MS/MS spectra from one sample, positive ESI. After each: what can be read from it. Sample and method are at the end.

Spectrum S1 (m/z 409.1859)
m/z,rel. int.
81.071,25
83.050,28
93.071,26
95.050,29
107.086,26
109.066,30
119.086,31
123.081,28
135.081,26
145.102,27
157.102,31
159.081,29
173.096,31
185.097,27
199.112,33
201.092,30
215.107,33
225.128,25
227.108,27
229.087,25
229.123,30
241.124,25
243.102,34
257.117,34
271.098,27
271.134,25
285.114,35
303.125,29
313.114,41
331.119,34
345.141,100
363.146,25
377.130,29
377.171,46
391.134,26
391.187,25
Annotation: Ion C21H29O8+, likely [M+H]+ of C21H28O8; structure open. Eluted at 358 s.
Fragment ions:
m/z 81.071 C6H9+
m/z 83.050 C5H7O+
m/z 93.071 C7H9+
m/z 95.050 C6H7O+
m/z 107.086 C8H11+
m/z 109.066 C7H9O+
m/z 119.086 C9H11+
m/z 157.102 C12H13+
m/z 159.081 C11H11O+
m/z 173.096 C12H13O+
m/z 185.097 C13H13O+
m/z 199.112 C14H15O+
m/z 201.092 C13H13O2+
m/z 215.107 C14H15O2+ (loss of C7H14O6)
m/z 225.128 C16H17O+ (loss of C5H12O7)
m/z 227.108 C15H15O2+ (loss of C6H14O6)
m/z 229.087 C14H13O3+ (loss of C7H16O5)
m/z 229.123 C15H17O2+ (loss of C6H12O6)
m/z 241.124 C16H17O2+ (loss of C5H12O6)
m/z 243.102 C15H15O3+ (loss of C6H14O5)
m/z 271.134 C17H19O3+ (loss of C4H10O5)
m/z 303.125 C17H19O5+ (loss of C4H10O3)
m/z 331.119 C18H19O6+ (loss of C3H10O2)
m/z 363.146 C19H23O7+ (loss of C2H6O)

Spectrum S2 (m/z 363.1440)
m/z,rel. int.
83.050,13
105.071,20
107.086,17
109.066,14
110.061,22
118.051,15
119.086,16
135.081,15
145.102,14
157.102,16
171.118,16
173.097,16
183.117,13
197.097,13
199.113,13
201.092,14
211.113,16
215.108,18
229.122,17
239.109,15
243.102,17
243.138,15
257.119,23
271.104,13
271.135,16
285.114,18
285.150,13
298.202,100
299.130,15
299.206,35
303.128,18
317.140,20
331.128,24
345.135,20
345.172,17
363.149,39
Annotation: Ion C19H23O7+, likely [M+H]+ of C19H22O7; structure open. Eluted at 358 s.
Fragment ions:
m/z 83.050 C5H7O+
m/z 105.071 C8H9+
m/z 107.086 C8H11+
m/z 109.066 C7H9O+
m/z 119.086 C9H11+
m/z 157.102 C12H13+
m/z 171.118 C13H15+ (loss of C6H8O7)
m/z 173.097 C12H13O+ (loss of C7H10O6)
m/z 183.117 C14H15+ (loss of C5H8O7)
m/z 197.097 C14H13O+ (loss of C5H10O6)
m/z 199.113 C14H15O+ (loss of C5H8O6)
m/z 201.092 C13H13O2+ (loss of C6H10O5)
m/z 211.113 C15H15O+ (loss of C4H8O6)
m/z 215.108 C14H15O2+ (loss of C5H8O5)
m/z 239.109 C16H15O2+ (loss of C3H8O5)
m/z 257.119 C16H17O3+ (loss of C3H6O4)
m/z 271.135 C17H19O3+ (loss of C2H4O4)
m/z 285.114 C17H17O4+ (loss of C2H6O3)
m/z 285.150 C18H21O3+ (loss of CH2O4)
m/z 299.130 C18H19O4+ (loss of CH2O2 + H2O)
m/z 317.140 C18H21O5+ (loss of CH2O2)
m/z 345.135 C19H21O6+ (loss of H2O)
m/z 363.149 C19H23O7+ (precursor)
Ranked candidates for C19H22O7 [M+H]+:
0.14 Nagilactone C, CC(C)c1oc(=O)cc2c1C(O)C1OC(=O)C3(C)C(O)C4OC4C2(C)C13
0.86 not listed

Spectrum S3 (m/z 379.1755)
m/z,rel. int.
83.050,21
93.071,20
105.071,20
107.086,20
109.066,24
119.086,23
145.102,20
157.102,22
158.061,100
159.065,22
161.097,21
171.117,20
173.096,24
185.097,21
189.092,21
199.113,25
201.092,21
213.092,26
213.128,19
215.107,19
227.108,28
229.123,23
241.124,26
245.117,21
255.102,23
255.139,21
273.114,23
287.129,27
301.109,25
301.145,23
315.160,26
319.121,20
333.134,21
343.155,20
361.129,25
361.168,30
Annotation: Ion C20H27O7+, likely [M+H]+ of C20H26O7; structure open. Eluted at 359 s.
Fragment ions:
m/z 83.050 C5H7O+
m/z 93.071 C7H9+
m/z 105.071 C8H9+
m/z 107.086 C8H11+
m/z 109.066 C7H9O+
m/z 119.086 C9H11+
m/z 157.102 C12H13+
m/z 161.097 C11H13O+
m/z 171.117 C13H15+
m/z 173.096 C12H13O+
m/z 185.097 C13H13O+ (loss of C7H14O6)
m/z 189.092 C12H13O2+ (loss of C8H14O5)
m/z 199.113 C14H15O+ (loss of C6H12O6)
m/z 201.092 C13H13O2+ (loss of C7H14O5)
m/z 213.092 C14H13O2+ (loss of C6H14O5)
m/z 213.128 C15H17O+ (loss of C5H10O6)
m/z 215.107 C14H15O2+ (loss of C6H12O5)
m/z 227.108 C15H15O2+ (loss of C5H12O5)
m/z 229.123 C15H17O2+ (loss of C5H10O5)
m/z 241.124 C16H17O2+ (loss of C4H10O5)
m/z 255.139 C17H19O2+ (loss of C3H8O5)
m/z 273.114 C16H17O4+ (loss of C4H10O3)
m/z 287.129 C17H19O4+ (loss of C3H8O3)
m/z 301.109 C17H17O5+ (loss of C3H10O2)
m/z 301.145 C18H21O4+ (loss of C2H6O3)
m/z 315.160 C19H23O4+ (loss of CH2O2 + H2O)
m/z 333.134 C18H21O6+ (loss of C2H6O)
m/z 361.168 C20H25O6+ (loss of H2O)

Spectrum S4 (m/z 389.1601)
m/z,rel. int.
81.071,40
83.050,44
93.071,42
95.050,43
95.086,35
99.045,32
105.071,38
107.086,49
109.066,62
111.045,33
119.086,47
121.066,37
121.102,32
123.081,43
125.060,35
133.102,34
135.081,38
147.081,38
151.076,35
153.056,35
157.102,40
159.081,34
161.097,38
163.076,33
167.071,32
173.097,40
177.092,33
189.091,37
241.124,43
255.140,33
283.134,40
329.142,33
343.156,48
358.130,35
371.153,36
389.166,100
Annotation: Ion C21H25O7+, likely [M+H]+ of C21H24O7; structure open. Eluted at 361 s.
Fragment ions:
m/z 81.071 C6H9+
m/z 83.050 C5H7O+
m/z 93.071 C7H9+
m/z 95.050 C6H7O+
m/z 95.086 C7H11+
m/z 99.045 C5H7O2+
m/z 105.071 C8H9+
m/z 107.086 C8H11+
m/z 109.066 C7H9O+
m/z 111.045 C6H7O2+
m/z 119.086 C9H11+
m/z 121.066 C8H9O+
m/z 125.060 C7H9O2+
m/z 147.081 C10H11O+
m/z 151.076 C9H11O2+
m/z 153.056 C8H9O3+
m/z 157.102 C12H13+
m/z 159.081 C11H11O+
m/z 161.097 C11H13O+
m/z 163.076 C10H11O2+
m/z 167.071 C9H11O3+
m/z 173.097 C12H13O+
m/z 177.092 C11H13O2+
m/z 241.124 C16H17O2+ (loss of C5H8O5)
m/z 255.140 C17H19O2+ (loss of C4H6O5)
m/z 283.134 C18H19O3+ (loss of C3H6O4)
m/z 343.156 C20H23O5+ (loss of CH2O2)
m/z 389.166 C21H25O7+ (precursor)

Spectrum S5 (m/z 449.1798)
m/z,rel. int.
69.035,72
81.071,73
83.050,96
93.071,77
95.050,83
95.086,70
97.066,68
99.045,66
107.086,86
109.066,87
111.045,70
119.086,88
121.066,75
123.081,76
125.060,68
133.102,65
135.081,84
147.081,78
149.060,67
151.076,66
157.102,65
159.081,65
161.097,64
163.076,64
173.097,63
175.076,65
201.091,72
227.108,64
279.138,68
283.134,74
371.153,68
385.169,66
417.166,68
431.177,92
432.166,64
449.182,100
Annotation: Ion C23H29O9+, likely [M+H]+ of C23H28O9; structure open. Eluted at 361 s.
Fragment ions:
m/z 69.035 C4H5O+
m/z 81.071 C6H9+
m/z 83.050 C5H7O+
m/z 93.071 C7H9+
m/z 95.050 C6H7O+
m/z 95.086 C7H11+
m/z 97.066 C6H9O+
m/z 99.045 C5H7O2+
m/z 107.086 C8H11+
m/z 109.066 C7H9O+
m/z 111.045 C6H7O2+
m/z 119.086 C9H11+
m/z 121.066 C8H9O+
m/z 125.060 C7H9O2+
m/z 147.081 C10H11O+
m/z 149.060 C9H9O2+
m/z 151.076 C9H11O2+
m/z 157.102 C12H13+
m/z 159.081 C11H11O+
m/z 161.097 C11H13O+
m/z 163.076 C10H11O2+
m/z 173.097 C12H13O+
m/z 175.076 C11H11O2+
m/z 201.091 C13H13O2+
m/z 227.108 C15H15O2+
m/z 283.134 C18H19O3+ (loss of C5H10O6)
m/z 449.182 C23H29O9+ (precursor)

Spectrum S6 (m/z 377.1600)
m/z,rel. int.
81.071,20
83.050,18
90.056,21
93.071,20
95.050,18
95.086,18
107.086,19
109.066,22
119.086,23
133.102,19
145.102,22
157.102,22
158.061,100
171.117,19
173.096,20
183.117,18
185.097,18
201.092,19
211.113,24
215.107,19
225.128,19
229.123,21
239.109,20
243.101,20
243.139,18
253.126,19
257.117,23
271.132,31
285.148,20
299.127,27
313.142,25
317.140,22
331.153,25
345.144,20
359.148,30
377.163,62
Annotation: Ion C20H25O7+, likely [M+H]+ of C20H24O7; structure open. This scan alone may not settle the call. Eluted at 365 s.
Fragment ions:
m/z 81.071 C6H9+
m/z 83.050 C5H7O+
m/z 93.071 C7H9+
m/z 95.050 C6H7O+
m/z 95.086 C7H11+
m/z 107.086 C8H11+
m/z 109.066 C7H9O+
m/z 119.086 C9H11+
m/z 157.102 C12H13+
m/z 171.117 C13H15+
m/z 173.096 C12H13O+
m/z 183.117 C14H15+ (loss of C6H10O7)
m/z 185.097 C13H13O+ (loss of C7H12O6)
m/z 201.092 C13H13O2+ (loss of C7H12O5)
m/z 211.113 C15H15O+ (loss of C5H10O6)
m/z 215.107 C14H15O2+ (loss of C6H10O5)
m/z 225.128 C16H17O+ (loss of C4H8O6)
m/z 229.123 C15H17O2+ (loss of C5H8O5)
m/z 239.109 C16H15O2+ (loss of C4H10O5)
m/z 243.139 C16H19O2+ (loss of C4H6O5)
m/z 317.140 C18H21O5+ (loss of C2H4O2)
m/z 377.163 C20H25O7+ (precursor)

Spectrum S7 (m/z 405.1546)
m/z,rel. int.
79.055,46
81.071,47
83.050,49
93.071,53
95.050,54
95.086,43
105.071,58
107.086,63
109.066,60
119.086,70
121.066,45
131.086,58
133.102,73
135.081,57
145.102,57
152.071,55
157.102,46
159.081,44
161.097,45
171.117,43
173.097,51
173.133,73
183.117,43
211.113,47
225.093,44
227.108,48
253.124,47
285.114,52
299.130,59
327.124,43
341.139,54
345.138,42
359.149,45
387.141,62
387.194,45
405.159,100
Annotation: Ion C21H25O8+, likely [M+H]+ of C21H24O8; structure open. Eluted at 365 s.
Fragment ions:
m/z 79.055 C6H7+
m/z 81.071 C6H9+
m/z 83.050 C5H7O+
m/z 93.071 C7H9+
m/z 95.050 C6H7O+
m/z 95.086 C7H11+
m/z 105.071 C8H9+
m/z 107.086 C8H11+
m/z 109.066 C7H9O+
m/z 119.086 C9H11+
m/z 121.066 C8H9O+
m/z 131.086 C10H11+
m/z 157.102 C12H13+
m/z 159.081 C11H11O+
m/z 161.097 C11H13O+
m/z 171.117 C13H15+
m/z 173.097 C12H13O+
m/z 173.133 C13H17+
m/z 183.117 C14H15+
m/z 211.113 C15H15O+ (loss of C6H10O7)
m/z 225.093 C15H13O2+ (loss of C6H12O6)
m/z 227.108 C15H15O2+ (loss of C6H10O6)
m/z 253.124 C17H17O2+ (loss of C4H8O6)
m/z 285.114 C17H17O4+ (loss of C4H8O4)
m/z 299.130 C18H19O4+ (loss of C3H6O4)
m/z 405.159 C21H25O8+ (precursor)

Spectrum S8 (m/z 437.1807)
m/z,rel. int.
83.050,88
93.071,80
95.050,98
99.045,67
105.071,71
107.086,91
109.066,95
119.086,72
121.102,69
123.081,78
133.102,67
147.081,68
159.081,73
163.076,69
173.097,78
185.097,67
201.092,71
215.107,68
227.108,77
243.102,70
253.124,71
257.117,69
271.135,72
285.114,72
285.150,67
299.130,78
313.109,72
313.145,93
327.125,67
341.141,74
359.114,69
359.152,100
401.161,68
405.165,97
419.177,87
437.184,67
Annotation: Ion C22H29O9+, likely [M+H]+ of C22H28O9; structure open. Eluted at 366 s.
Fragment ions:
m/z 83.050 C5H7O+
m/z 93.071 C7H9+
m/z 95.050 C6H7O+
m/z 99.045 C5H7O2+
m/z 105.071 C8H9+
m/z 107.086 C8H11+
m/z 109.066 C7H9O+
m/z 119.086 C9H11+
m/z 147.081 C10H11O+
m/z 159.081 C11H11O+
m/z 163.076 C10H11O2+
m/z 173.097 C12H13O+
m/z 185.097 C13H13O+
m/z 201.092 C13H13O2+
m/z 215.107 C14H15O2+
m/z 227.108 C15H15O2+
m/z 253.124 C17H17O2+ (loss of C5H12O7)
m/z 271.135 C17H19O3+ (loss of C5H10O6)
m/z 285.114 C17H17O4+ (loss of C5H12O5)
m/z 285.150 C18H21O3+ (loss of C4H8O6)
m/z 299.130 C18H19O4+ (loss of C4H10O5)
m/z 313.145 C19H21O4+ (loss of C3H8O5)
m/z 327.125 C19H19O5+ (loss of C3H10O4)
m/z 341.141 C20H21O5+ (loss of C2H8O4)
m/z 359.114 C19H19O7+ (loss of C3H10O2)
m/z 359.152 C20H23O6+ (loss of C2H6O3)
m/z 401.161 C22H25O7+ (loss of 2 H2O)
m/z 437.184 C22H29O9+ (precursor)

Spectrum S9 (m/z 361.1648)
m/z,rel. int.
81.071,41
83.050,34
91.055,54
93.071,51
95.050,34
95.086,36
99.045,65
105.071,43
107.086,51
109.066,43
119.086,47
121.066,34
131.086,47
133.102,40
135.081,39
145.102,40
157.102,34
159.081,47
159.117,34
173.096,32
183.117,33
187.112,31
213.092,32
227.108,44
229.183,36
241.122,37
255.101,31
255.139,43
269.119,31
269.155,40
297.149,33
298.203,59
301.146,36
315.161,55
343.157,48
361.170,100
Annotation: [M+H]+ of C20H24O6, probably Triptolide, CC(C)C12OC1C1OC13C1(C)CCC4=C(COC4=O)C1CC1OC13C2O. Eluted at 367 s.
Fragment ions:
m/z 81.071 C6H9+
m/z 83.050 C5H7O+
m/z 91.055 C7H7+
m/z 93.071 C7H9+
m/z 95.050 C6H7O+
m/z 95.086 C7H11+
m/z 99.045 C5H7O2+
m/z 105.071 C8H9+
m/z 107.086 C8H11+
m/z 109.066 C7H9O+
m/z 119.086 C9H11+
m/z 121.066 C8H9O+
m/z 131.086 C10H11+
m/z 157.102 C12H13+
m/z 159.081 C11H11O+
m/z 159.117 C12H15+
m/z 173.096 C12H13O+ (loss of C8H12O5)
m/z 187.112 C13H15O+ (loss of C7H10O5)
m/z 213.092 C14H13O2+ (loss of C6H12O4)
m/z 227.108 C15H15O2+ (loss of C5H10O4)
m/z 255.139 C17H19O2+ (loss of C3H6O4)
m/z 269.119 C17H17O3+ (loss of C3H8O3)
m/z 269.155 C18H21O2+ (loss of C2H4O4)
m/z 301.146 C18H21O4+ (loss of C2H4O2)
m/z 315.161 C19H23O4+ (loss of CH2O2)
m/z 343.157 C20H23O5+ (loss of H2O)
m/z 361.170 C20H25O6+ (precursor)
Ranked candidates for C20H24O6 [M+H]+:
0.78 Triptolide, CC(C)C12OC1C1OC13C1(C)CCC4=C(COC4=O)C1CC1OC13C2O
0.03 CC(C)C12OC13CC1(O3)C3(C)CCC4=C(COC4=O)C3CC3OC31C2O
0.19 not listed

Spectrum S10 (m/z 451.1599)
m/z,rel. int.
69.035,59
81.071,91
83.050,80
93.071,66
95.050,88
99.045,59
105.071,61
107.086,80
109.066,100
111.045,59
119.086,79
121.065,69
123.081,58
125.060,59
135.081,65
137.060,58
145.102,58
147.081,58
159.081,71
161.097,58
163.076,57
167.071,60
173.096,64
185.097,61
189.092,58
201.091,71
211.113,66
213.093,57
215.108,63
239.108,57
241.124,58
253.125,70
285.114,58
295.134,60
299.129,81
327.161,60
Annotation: Ion C22H27O10+, likely [M+H]+ of C22H26O10; structure open. Eluted at 372 s.
Fragment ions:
m/z 69.035 C4H5O+
m/z 81.071 C6H9+
m/z 83.050 C5H7O+
m/z 93.071 C7H9+
m/z 95.050 C6H7O+
m/z 99.045 C5H7O2+
m/z 105.071 C8H9+
m/z 107.086 C8H11+
m/z 109.066 C7H9O+
m/z 111.045 C6H7O2+
m/z 119.086 C9H11+
m/z 121.065 C8H9O+
m/z 125.060 C7H9O2+
m/z 137.060 C8H9O2+
m/z 147.081 C10H11O+
m/z 159.081 C11H11O+
m/z 161.097 C11H13O+
m/z 163.076 C10H11O2+
m/z 167.071 C9H11O3+
m/z 173.096 C12H13O+
m/z 185.097 C13H13O+
m/z 189.092 C12H13O2+
m/z 201.091 C13H13O2+
m/z 211.113 C15H15O+
m/z 213.093 C14H13O2+
m/z 215.108 C14H15O2+
m/z 239.108 C16H15O2+
m/z 241.124 C16H17O2+
m/z 253.125 C17H17O2+ (loss of C5H10O8)
m/z 285.114 C17H17O4+ (loss of C5H10O6)
m/z 295.134 C19H19O3+ (loss of C3H8O7)
m/z 299.129 C18H19O4+ (loss of C4H8O6)
m/z 327.161 C20H23O4+ (loss of C2H4O6)

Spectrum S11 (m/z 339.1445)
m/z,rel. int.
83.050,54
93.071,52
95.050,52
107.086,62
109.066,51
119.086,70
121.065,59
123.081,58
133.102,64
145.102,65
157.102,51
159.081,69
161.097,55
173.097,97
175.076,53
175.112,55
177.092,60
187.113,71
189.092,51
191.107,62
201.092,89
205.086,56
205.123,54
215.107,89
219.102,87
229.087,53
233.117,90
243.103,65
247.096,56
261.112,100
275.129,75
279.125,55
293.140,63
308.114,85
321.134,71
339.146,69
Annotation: Ion C17H23O7+, likely [M+H]+ of C17H22O7; structure open. Eluted at 372 s.
Fragment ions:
m/z 83.050 C5H7O+
m/z 93.071 C7H9+
m/z 95.050 C6H7O+
m/z 107.086 C8H11+
m/z 109.066 C7H9O+
m/z 119.086 C9H11+
m/z 121.065 C8H9O+
m/z 157.102 C12H13+ (loss of C5H10O7)
m/z 159.081 C11H11O+ (loss of C6H12O6)
m/z 161.097 C11H13O+ (loss of C6H10O6)
m/z 173.097 C12H13O+ (loss of C5H10O6)
m/z 175.076 C11H11O2+ (loss of C6H12O5)
m/z 175.112 C12H15O+ (loss of C5H8O6)
m/z 177.092 C11H13O2+ (loss of C6H10O5)
m/z 187.113 C13H15O+ (loss of C4H8O6)
m/z 189.092 C12H13O2+ (loss of C5H10O5)
m/z 191.107 C12H15O2+ (loss of C5H8O5)
m/z 201.092 C13H13O2+ (loss of C4H10O5)
m/z 205.123 C13H17O2+ (loss of C4H6O5)
m/z 215.107 C14H15O2+ (loss of C3H8O5)
m/z 229.087 C14H13O3+ (loss of C3H10O4)
m/z 243.103 C15H15O3+ (loss of C2H8O4)
m/z 275.129 C16H19O4+ (loss of CH2O2 + H2O)
m/z 279.125 C15H19O5+ (loss of C2H4O2)
m/z 293.140 C16H21O5+ (loss of CH2O2)
m/z 321.134 C17H21O6+ (loss of H2O)
m/z 339.146 C17H23O7+ (precursor)

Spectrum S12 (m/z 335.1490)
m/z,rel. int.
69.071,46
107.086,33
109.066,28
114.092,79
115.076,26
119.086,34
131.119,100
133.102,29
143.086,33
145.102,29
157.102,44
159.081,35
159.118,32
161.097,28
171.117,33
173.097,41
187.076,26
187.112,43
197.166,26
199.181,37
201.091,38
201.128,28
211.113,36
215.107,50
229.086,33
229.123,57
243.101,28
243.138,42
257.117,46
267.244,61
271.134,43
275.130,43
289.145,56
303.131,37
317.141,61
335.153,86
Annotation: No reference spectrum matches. No formula scored well. Precursor loses H2O to 317.141, CH2O2 to 289.145, C2H4O2 to 275.130, CH2O2 + H2O to 271.134. Low-mass fragments fit 173.097 C12H13O+, 161.097 C11H13O+, 159.118 C12H15+, 157.102 C12H13+, 143.086 C11H11+, 131.119 C6H15N2O+, 119.086 C9H11+, 115.076 C6H11O2+, 114.092 C6H12NO+, 109.066 C7H9O+, 107.086 C8H11+. Eluted at 378 s.

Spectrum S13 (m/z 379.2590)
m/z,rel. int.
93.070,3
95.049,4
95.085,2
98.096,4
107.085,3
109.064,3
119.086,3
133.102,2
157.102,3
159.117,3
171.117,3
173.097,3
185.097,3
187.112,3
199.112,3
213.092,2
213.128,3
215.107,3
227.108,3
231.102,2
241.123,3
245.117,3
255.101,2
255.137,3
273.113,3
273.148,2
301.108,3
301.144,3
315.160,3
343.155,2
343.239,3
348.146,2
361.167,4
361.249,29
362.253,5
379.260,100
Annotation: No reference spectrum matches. No formula scored well. Low-mass fragments fit 173.097 C12H13O+, 171.117 C13H15+, 157.102 C12H13+, 119.086 C9H11+. Eluted at 378 s.

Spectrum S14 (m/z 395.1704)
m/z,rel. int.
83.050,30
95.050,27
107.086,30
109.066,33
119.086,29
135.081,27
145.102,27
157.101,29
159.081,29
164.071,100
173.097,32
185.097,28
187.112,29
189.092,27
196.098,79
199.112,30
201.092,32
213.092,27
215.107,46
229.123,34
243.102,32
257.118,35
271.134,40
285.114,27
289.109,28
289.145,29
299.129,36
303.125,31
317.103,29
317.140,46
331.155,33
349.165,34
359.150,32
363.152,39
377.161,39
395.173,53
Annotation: Ion C20H27O8+, likely [M+H]+ of C20H26O8; structure open. Eluted at 379 s.
Fragment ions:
m/z 83.050 C5H7O+
m/z 95.050 C6H7O+
m/z 107.086 C8H11+
m/z 109.066 C7H9O+
m/z 119.086 C9H11+
m/z 157.101 C12H13+
m/z 159.081 C11H11O+
m/z 173.097 C12H13O+
m/z 185.097 C13H13O+
m/z 187.112 C13H15O+
m/z 189.092 C12H13O2+
m/z 199.112 C14H15O+ (loss of C6H12O7)
m/z 201.092 C13H13O2+ (loss of C7H14O6)
m/z 213.092 C14H13O2+ (loss of C6H14O6)
m/z 215.107 C14H15O2+ (loss of C6H12O6)
m/z 257.118 C16H17O3+ (loss of C4H10O5)
m/z 271.134 C17H19O3+ (loss of C3H8O5)
m/z 285.114 C17H17O4+ (loss of C3H10O4)
m/z 289.109 C16H17O5+ (loss of C4H10O3)
m/z 289.145 C17H21O4+ (loss of C3H6O4)
m/z 299.129 C18H19O4+ (loss of C2H8O4)
m/z 303.125 C17H19O5+ (loss of C3H8O3)
m/z 317.103 C17H17O6+ (loss of C3H10O2)
m/z 317.140 C18H21O5+ (loss of C2H6O3)
m/z 377.161 C20H25O7+ (loss of H2O)
m/z 395.173 C20H27O8+ (precursor)

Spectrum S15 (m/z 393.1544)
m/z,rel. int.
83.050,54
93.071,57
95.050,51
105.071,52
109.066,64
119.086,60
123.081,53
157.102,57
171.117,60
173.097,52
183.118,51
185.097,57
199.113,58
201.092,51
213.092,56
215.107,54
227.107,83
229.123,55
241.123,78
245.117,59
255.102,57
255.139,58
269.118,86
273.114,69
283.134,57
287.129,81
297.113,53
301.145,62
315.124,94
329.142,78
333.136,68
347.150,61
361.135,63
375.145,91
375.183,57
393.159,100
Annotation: Ion C20H25O8+, likely [M+H]+ of C20H24O8; structure open. Eluted at 379 s.
Fragment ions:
m/z 83.050 C5H7O+
m/z 93.071 C7H9+
m/z 95.050 C6H7O+
m/z 105.071 C8H9+
m/z 109.066 C7H9O+
m/z 119.086 C9H11+
m/z 157.102 C12H13+
m/z 171.117 C13H15+
m/z 173.097 C12H13O+
m/z 183.118 C14H15+
m/z 185.097 C13H13O+
m/z 199.113 C14H15O+ (loss of C6H10O7)
m/z 201.092 C13H13O2+ (loss of C7H12O6)
m/z 213.092 C14H13O2+ (loss of C6H12O6)
m/z 215.107 C14H15O2+ (loss of C6H10O6)
m/z 227.107 C15H15O2+ (loss of C5H10O6)
m/z 229.123 C15H17O2+ (loss of C5H8O6)
m/z 241.123 C16H17O2+ (loss of C4H8O6)
m/z 255.102 C16H15O3+ (loss of C4H10O5)
m/z 255.139 C17H19O2+ (loss of C3H6O6)
m/z 269.118 C17H17O3+ (loss of C3H8O5)
m/z 273.114 C16H17O4+ (loss of C4H8O4)
m/z 283.134 C18H19O3+ (loss of C2H6O5)
m/z 287.129 C17H19O4+ (loss of C3H6O4)
m/z 297.113 C18H17O4+ (loss of C2H8O4)
m/z 301.145 C18H21O4+ (loss of C2H4O4)
m/z 315.124 C18H19O5+ (loss of C2H6O3)
m/z 333.136 C18H21O6+ (loss of C2H4O2)
m/z 347.150 C19H23O6+ (loss of CH2O2)
m/z 393.159 C20H25O8+ (precursor)

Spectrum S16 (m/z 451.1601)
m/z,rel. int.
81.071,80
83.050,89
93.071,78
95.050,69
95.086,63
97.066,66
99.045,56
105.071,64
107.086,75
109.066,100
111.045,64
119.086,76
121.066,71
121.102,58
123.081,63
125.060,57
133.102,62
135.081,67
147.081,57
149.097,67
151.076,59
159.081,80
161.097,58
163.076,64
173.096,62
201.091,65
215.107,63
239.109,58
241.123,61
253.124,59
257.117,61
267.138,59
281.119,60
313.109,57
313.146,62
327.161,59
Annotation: Ion C22H27O10+, likely [M+H]+ of C22H26O10; structure open. Eluted at 383 s.
Fragment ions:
m/z 81.071 C6H9+
m/z 83.050 C5H7O+
m/z 93.071 C7H9+
m/z 95.050 C6H7O+
m/z 95.086 C7H11+
m/z 97.066 C6H9O+
m/z 99.045 C5H7O2+
m/z 105.071 C8H9+
m/z 107.086 C8H11+
m/z 109.066 C7H9O+
m/z 111.045 C6H7O2+
m/z 119.086 C9H11+
m/z 121.066 C8H9O+
m/z 125.060 C7H9O2+
m/z 147.081 C10H11O+
m/z 149.097 C10H13O+
m/z 151.076 C9H11O2+
m/z 159.081 C11H11O+
m/z 161.097 C11H13O+
m/z 163.076 C10H11O2+
m/z 173.096 C12H13O+
m/z 215.107 C14H15O2+
m/z 239.109 C16H15O2+
m/z 241.123 C16H17O2+
m/z 253.124 C17H17O2+ (loss of C5H10O8)
m/z 281.119 C18H17O3+ (loss of C4H10O7)
m/z 313.109 C18H17O5+ (loss of C4H10O5)
m/z 313.146 C19H21O4+ (loss of C3H6O6)
m/z 327.161 C20H23O4+ (loss of C2H4O6)

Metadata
Listed for the study as a whole: Synechococcus, environmental samples
Mass spectrometer: Q Exactive
Method: Pos mode, MS2
Data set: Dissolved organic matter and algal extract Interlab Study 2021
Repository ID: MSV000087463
